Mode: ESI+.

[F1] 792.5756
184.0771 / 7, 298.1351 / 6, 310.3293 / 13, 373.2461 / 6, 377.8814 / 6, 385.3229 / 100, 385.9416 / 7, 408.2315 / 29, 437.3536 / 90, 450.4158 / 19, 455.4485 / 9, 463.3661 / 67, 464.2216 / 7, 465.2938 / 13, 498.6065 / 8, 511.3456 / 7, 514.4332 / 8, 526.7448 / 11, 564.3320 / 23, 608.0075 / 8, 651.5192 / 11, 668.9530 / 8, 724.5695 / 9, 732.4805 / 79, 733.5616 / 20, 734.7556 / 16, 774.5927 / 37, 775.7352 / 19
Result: Best ion formula, uncertain: C42H83NO10P+. Class: Glycerophospholipids. Estimated probability 0.83. Elutes at 16.0 min.
Peak formulas, by exact mass: 651.5192 C39H71O7+; 564.3320 C27H51NO9P+; 463.3661 C28H49NO4+•

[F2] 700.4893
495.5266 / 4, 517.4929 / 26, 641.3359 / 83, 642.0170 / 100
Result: Best ion formula, uncertain: C36H72NNaO8P+. Some main peaks are unassigned, so the spectrum may be mixed. Elutes at 16.1 min.

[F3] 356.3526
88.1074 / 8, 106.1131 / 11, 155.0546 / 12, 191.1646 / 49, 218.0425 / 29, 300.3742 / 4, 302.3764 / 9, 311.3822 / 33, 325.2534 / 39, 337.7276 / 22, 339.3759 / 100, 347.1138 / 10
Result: Composition C22H46NO2+; not identified further. Elutes at 16.1 min.

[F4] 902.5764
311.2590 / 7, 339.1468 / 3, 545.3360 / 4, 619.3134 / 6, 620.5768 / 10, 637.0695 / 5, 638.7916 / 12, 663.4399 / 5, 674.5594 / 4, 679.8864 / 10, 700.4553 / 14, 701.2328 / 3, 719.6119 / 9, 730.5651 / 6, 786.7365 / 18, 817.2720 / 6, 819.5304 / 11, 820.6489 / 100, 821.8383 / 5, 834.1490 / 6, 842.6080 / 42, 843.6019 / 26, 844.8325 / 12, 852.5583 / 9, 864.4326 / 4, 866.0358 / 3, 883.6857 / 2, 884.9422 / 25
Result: Best ion formula, uncertain: C47H85NO13P+. This scan alone may not settle the call. Some main peaks are unassigned, so the spectrum may be mixed. Elutes at 16.1 min.

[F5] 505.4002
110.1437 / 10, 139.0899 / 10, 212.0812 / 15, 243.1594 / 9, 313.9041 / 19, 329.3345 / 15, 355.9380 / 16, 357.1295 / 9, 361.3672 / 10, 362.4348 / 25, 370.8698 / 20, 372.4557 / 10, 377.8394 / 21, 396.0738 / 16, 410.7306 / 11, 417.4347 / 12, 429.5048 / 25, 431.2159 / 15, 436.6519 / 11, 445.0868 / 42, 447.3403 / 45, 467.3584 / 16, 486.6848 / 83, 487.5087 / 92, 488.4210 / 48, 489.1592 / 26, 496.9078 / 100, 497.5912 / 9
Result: Best ion formula, uncertain: C30H53N2O4+. This scan alone may not settle the call. Some main peaks are unassigned, so the spectrum may be mixed. Elutes at 16.1 min.

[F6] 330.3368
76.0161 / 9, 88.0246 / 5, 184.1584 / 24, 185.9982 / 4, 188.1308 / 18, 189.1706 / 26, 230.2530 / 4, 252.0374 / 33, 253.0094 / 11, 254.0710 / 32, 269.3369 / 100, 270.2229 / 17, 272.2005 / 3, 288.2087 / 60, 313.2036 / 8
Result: Best ion formula, uncertain: C20H44NO2+. Some main peaks are unassigned, so the spectrum may be mixed. Elutes at 16.2 min.

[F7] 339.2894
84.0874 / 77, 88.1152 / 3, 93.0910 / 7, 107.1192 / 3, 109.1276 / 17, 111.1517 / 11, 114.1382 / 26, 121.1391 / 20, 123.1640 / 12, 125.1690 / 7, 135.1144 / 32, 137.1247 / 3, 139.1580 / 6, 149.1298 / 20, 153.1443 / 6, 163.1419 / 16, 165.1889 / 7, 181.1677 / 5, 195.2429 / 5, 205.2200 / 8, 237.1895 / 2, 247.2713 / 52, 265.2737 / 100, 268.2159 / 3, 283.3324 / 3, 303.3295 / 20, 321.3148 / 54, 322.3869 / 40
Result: Composition C21H39O3+; not identified further. This scan alone may not settle the call. Some main peaks are unassigned, so the spectrum may be mixed. Elutes at 16.2 min.

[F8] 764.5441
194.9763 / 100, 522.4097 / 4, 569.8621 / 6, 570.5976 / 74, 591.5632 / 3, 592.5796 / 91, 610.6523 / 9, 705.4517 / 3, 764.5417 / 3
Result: Best ion formula, uncertain: C40H79NO10P+. This scan alone may not settle the call. Elutes at 16.2 min.

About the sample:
Organism or sample type: Homo sapiens
Acquired on: LTQ Orbitrap Velos
Time: 48 h
Strain: HEK293T
Material: cells
Title: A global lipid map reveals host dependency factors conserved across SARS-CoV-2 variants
